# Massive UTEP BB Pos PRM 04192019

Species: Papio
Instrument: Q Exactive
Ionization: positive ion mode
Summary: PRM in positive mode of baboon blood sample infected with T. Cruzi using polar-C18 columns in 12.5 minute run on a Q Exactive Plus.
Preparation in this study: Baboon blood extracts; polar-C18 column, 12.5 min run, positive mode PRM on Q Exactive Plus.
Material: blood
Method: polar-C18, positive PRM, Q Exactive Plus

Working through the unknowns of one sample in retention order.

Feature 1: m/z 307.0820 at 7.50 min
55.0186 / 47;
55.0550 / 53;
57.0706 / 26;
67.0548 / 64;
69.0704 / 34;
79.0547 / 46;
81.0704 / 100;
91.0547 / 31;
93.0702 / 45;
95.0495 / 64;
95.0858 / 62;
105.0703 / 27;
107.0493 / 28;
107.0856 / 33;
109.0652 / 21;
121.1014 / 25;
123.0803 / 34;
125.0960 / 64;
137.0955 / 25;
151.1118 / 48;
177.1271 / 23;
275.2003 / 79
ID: Small ions: 121.1014 C9H13+, 107.0856 C8H11+, 105.0703 C8H9+, 95.0858 C7H11+, 93.0702 C7H9+, 91.0547 C7H7+, 81.0704 C6H9+, 79.0547 C6H7+, 69.0704 C5H9+, 67.0548 C5H7+, 57.0706 C4H9+, 55.0550 C4H7+, 55.0186 C3H3O+. Often a marker: 91.0547 (benzyl or tropylium); isomers are possible.

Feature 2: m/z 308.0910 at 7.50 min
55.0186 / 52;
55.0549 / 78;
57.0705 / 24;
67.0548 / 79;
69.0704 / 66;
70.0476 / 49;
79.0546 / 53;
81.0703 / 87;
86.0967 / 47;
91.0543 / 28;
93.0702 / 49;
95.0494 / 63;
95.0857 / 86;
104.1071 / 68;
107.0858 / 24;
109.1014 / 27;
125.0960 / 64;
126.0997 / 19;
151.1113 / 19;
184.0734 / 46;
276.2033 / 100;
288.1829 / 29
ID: Small ions: 109.1014 C8H13+, 107.0858 C8H11+, 104.1071 C5H14NO+, 95.0857 C7H11+, 93.0702 C7H9+, 91.0543 C7H7+, 86.0967 C5H12N+, 81.0703 C6H9+, 79.0546 C6H7+, 69.0704 C5H9+, 67.0548 C5H7+, 57.0705 C4H9+, 55.0549 C4H7+, 55.0186 C3H3O+. Often a marker: 104.1071 (choline), 91.0543 (benzyl or tropylium); isomers are possible.

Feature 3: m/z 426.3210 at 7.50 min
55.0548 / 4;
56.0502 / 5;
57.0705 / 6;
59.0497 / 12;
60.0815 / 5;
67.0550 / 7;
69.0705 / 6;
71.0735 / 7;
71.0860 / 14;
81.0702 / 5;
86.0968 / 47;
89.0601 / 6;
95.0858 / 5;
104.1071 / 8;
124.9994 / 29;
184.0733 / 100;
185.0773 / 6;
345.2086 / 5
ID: Small ions: 104.1071 C5H14NO+, 89.0601 C4H9O2+, 86.0968 C5H12N+, 71.0860 C5H11+, 69.0705 C5H9+, 67.0550 C5H7+, 59.0497 C3H7O+, 57.0705 C4H9+.

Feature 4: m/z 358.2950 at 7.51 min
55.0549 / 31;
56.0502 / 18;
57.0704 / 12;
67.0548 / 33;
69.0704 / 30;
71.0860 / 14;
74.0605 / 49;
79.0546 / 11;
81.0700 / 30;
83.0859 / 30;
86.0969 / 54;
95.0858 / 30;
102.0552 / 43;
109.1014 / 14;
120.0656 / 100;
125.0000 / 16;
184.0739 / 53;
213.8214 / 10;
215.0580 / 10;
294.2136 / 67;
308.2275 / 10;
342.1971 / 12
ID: Small ions: 120.0656 C4H10NO3+, 109.1014 C8H13+, 102.0552 C4H8NO2+, 95.0858 C7H11+, 86.0969 C5H12N+, 83.0859 C6H11+, 81.0700 C6H9+, 79.0546 C6H7+, 74.0605 C3H8NO+, 71.0860 C5H11+, 69.0704 C5H9+, 67.0548 C5H7+, 57.0704 C4H9+, 56.0502 C3H6N+, 55.0549 C4H7+.

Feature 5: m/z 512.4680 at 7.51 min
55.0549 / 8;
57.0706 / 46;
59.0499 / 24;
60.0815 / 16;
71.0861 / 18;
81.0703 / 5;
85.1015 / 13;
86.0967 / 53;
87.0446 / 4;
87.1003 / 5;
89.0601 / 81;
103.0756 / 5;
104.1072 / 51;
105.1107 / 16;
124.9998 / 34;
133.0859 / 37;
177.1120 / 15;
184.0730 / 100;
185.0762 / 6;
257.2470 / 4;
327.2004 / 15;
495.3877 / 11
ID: Small ions: 104.1072 C5H14NO+, 89.0601 C4H9O2+, 86.0967 C5H12N+, 85.1015 C6H13+, 71.0861 C5H11+, 60.0815 C3H10N+, 59.0499 C3H7O+, 57.0706 C4H9+, 55.0549 C4H7+. Often a marker: 104.1072 (choline), 89.0601 (polyethylene glycol unit); isomers are possible.

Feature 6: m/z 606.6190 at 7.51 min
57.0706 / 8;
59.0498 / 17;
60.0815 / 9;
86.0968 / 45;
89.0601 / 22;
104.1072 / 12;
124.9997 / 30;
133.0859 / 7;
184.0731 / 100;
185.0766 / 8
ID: Small ions: 104.1072 C5H14NO+, 89.0601 C4H9O2+, 86.0968 C5H12N+, 60.0815 C3H10N+, 59.0498 C3H7O+, 57.0706 C4H9+. Often a marker: 89.0601 (polyethylene glycol unit); isomers are possible.

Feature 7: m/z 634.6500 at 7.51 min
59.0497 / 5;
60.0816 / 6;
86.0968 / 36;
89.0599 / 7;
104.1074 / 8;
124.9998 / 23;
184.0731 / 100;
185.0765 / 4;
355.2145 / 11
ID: Small ions: 104.1074 C5H14NO+, 89.0599 C4H9O2+, 86.0968 C5H12N+, 60.0816 C3H10N+, 59.0497 C3H7O+.

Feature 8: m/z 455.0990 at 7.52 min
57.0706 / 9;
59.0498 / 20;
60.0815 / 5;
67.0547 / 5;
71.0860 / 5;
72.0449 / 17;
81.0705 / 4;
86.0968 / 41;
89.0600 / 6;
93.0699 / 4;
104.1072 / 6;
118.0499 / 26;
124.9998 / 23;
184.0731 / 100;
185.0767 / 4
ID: Small ions: 118.0499 C4H8NO3+, 104.1072 C5H14NO+, 89.0600 C4H9O2+, 86.0968 C5H12N+, 72.0449 C3H6NO+, 71.0860 C5H11+, 60.0815 C3H10N+, 59.0498 C3H7O+, 57.0706 C4H9+.

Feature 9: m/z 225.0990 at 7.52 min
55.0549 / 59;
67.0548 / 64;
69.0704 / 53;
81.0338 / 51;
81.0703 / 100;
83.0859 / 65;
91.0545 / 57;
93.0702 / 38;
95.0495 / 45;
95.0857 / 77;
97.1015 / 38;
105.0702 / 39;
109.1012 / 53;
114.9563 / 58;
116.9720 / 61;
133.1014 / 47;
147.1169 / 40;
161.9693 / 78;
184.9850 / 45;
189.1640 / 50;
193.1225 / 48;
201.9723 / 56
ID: Reads as inorganic or metal-containing ion. A better scan would help confirm this.

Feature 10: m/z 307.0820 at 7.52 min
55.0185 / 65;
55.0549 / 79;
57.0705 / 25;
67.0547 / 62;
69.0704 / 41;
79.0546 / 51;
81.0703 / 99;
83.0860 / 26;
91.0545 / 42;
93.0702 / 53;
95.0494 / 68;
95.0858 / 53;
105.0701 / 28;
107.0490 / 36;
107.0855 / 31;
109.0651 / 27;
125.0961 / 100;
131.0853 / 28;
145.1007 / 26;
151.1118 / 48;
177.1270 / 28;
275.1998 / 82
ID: Small ions: 105.0701 C8H9+, 95.0858 C7H11+, 93.0702 C7H9+, 91.0545 C7H7+, 83.0860 C6H11+, 81.0703 C6H9+, 79.0546 C6H7+, 69.0704 C5H9+, 67.0547 C5H7+, 57.0705 C4H9+, 55.0549 C4H7+, 55.0185 C3H3O+. Often a marker: 91.0545 (benzyl or tropylium); isomers are possible.

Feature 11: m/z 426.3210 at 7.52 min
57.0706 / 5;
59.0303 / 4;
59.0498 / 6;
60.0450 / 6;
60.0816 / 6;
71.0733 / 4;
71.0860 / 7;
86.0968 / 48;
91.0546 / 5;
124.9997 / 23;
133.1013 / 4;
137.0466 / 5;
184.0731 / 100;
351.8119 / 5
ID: Small ions: 86.0968 C5H12N+, 71.0860 C5H11+, 60.0816 C3H10N+, 60.0450 C2H6NO+, 59.0498 C3H7O+, 57.0706 C4H9+.

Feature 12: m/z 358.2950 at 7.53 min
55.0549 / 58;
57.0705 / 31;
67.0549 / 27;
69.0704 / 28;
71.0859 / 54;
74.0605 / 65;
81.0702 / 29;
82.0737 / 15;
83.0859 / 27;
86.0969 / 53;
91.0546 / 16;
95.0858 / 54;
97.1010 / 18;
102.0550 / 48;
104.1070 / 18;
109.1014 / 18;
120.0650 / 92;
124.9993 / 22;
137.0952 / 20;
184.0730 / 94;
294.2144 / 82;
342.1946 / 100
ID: Small ions: 120.0650 C4H10NO3+, 109.1014 C8H13+, 104.1070 C5H14NO+, 102.0550 C4H8NO2+, 97.1010 C7H13+, 95.0858 C7H11+, 91.0546 C7H7+, 86.0969 C5H12N+, 83.0859 C6H11+, 81.0702 C6H9+, 74.0605 C3H8NO+, 71.0859 C5H11+, 69.0704 C5H9+, 67.0549 C5H7+, 57.0705 C4H9+, 55.0549 C4H7+. Often a marker: 104.1070 (choline), 91.0546 (benzyl or tropylium); isomers are possible.

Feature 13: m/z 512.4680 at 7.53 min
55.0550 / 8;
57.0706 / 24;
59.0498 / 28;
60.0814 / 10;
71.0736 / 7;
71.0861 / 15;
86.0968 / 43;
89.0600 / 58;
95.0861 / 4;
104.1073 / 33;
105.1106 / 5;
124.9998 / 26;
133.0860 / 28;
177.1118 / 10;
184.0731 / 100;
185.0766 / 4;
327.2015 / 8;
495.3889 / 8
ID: Small ions: 104.1073 C5H14NO+, 89.0600 C4H9O2+, 86.0968 C5H12N+, 71.0861 C5H11+, 60.0814 C3H10N+, 59.0498 C3H7O+, 57.0706 C4H9+, 55.0550 C4H7+. Often a marker: 104.1073 (choline), 89.0600 (polyethylene glycol unit); isomers are possible.

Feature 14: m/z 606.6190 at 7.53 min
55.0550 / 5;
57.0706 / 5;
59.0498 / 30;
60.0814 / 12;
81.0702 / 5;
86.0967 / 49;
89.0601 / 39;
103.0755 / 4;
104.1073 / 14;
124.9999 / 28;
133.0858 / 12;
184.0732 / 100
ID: Small ions: 104.1073 C5H14NO+, 89.0601 C4H9O2+, 86.0967 C5H12N+, 81.0702 C6H9+, 60.0814 C3H10N+, 59.0498 C3H7O+, 57.0706 C4H9+, 55.0550 C4H7+. Often a marker: 89.0601 (polyethylene glycol unit); isomers are possible.

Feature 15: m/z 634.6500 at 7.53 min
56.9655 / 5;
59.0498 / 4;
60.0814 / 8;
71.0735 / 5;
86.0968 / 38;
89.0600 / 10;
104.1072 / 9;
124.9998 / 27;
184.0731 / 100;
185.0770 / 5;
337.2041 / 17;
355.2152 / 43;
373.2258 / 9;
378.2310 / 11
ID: Small ions: 104.1072 C5H14NO+, 89.0600 C4H9O2+, 86.0968 C5H12N+, 60.0814 C3H10N+.

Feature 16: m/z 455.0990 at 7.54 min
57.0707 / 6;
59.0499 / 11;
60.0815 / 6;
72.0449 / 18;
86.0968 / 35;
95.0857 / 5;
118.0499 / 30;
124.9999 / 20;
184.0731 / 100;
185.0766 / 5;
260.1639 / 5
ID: Small ions: 118.0499 C4H8NO3+, 86.0968 C5H12N+, 72.0449 C3H6NO+, 60.0815 C3H10N+, 59.0499 C3H7O+, 57.0707 C4H9+.

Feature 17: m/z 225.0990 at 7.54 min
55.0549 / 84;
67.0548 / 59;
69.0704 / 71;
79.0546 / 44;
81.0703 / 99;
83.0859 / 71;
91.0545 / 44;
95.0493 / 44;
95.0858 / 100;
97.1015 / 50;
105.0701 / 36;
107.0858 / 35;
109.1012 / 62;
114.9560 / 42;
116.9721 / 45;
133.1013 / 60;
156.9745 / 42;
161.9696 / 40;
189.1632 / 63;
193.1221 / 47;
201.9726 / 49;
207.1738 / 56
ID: Reads as inorganic or metal-containing ion. A better scan would help confirm this.

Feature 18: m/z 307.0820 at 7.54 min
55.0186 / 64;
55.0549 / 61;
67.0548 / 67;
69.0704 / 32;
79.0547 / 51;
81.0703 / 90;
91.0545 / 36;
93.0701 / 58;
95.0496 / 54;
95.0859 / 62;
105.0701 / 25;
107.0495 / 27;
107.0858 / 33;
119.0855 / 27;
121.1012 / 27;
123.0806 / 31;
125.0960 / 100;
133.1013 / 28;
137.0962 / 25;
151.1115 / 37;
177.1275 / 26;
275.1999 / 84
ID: Small ions: 107.0858 C8H11+, 105.0701 C8H9+, 95.0859 C7H11+, 93.0701 C7H9+, 91.0545 C7H7+, 81.0703 C6H9+, 79.0547 C6H7+, 69.0704 C5H9+, 67.0548 C5H7+, 55.0549 C4H7+, 55.0186 C3H3O+. Often a marker: 91.0545 (benzyl or tropylium); isomers are possible.

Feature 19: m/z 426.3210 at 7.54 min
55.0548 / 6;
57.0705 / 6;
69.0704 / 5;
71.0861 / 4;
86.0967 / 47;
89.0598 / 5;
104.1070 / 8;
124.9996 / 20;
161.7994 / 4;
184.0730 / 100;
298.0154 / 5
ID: Small ions: 104.1070 C5H14NO+, 86.0967 C5H12N+, 57.0705 C4H9+, 55.0548 C4H7+.

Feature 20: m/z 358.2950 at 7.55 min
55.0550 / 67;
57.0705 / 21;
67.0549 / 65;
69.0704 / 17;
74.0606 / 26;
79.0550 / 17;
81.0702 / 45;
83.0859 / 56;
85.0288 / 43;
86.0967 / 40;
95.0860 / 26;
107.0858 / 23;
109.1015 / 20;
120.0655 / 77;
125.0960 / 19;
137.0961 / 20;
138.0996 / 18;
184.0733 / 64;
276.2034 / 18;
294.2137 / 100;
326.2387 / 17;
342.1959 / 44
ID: Small ions: 120.0655 C4H10NO3+, 109.1015 C8H13+, 107.0858 C8H11+, 95.0860 C7H11+, 86.0967 C5H12N+, 85.0288 C4H5O2+, 83.0859 C6H11+, 81.0702 C6H9+, 79.0550 C6H7+, 74.0606 C3H8NO+, 69.0704 C5H9+, 67.0549 C5H7+, 57.0705 C4H9+, 55.0550 C4H7+.

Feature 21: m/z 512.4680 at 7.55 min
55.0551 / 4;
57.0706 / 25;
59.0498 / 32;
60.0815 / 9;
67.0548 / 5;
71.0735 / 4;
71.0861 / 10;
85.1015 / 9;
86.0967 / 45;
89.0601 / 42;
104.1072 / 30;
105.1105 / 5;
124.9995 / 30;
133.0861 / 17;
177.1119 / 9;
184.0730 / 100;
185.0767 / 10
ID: Small ions: 104.1072 C5H14NO+, 89.0601 C4H9O2+, 86.0967 C5H12N+, 85.1015 C6H13+, 71.0861 C5H11+, 60.0815 C3H10N+, 59.0498 C3H7O+, 57.0706 C4H9+. Often a marker: 104.1072 (choline), 89.0601 (polyethylene glycol unit); isomers are possible.

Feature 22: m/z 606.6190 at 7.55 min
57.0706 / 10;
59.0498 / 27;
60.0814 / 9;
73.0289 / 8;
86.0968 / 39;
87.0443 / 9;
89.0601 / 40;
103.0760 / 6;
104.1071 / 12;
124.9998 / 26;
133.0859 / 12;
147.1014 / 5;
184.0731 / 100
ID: Small ions: 104.1071 C5H14NO+, 89.0601 C4H9O2+, 87.0443 C4H7O2+, 86.0968 C5H12N+, 73.0289 C3H5O2+, 60.0814 C3H10N+, 59.0498 C3H7O+, 57.0706 C4H9+. Often a marker: 89.0601 (polyethylene glycol unit); isomers are possible.
